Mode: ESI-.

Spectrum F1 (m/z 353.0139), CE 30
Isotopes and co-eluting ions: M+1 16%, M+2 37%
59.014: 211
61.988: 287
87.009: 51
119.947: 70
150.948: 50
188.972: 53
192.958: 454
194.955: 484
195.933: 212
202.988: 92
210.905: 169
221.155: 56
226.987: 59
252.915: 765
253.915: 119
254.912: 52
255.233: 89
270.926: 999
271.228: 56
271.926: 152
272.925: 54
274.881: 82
Small ions: 87.009 C3H3O3-, 59.014 C2H3O2-. tR 13.3 min.

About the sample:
Source: Homo sapiens
Mass spectrometer: Thermo Q Exactive Orbitrap
Preparation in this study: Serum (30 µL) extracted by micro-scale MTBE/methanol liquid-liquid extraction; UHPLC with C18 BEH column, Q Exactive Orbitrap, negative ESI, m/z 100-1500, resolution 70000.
Material: blood serum
Clinical group: healthy control
Treatment: ayahuasca
This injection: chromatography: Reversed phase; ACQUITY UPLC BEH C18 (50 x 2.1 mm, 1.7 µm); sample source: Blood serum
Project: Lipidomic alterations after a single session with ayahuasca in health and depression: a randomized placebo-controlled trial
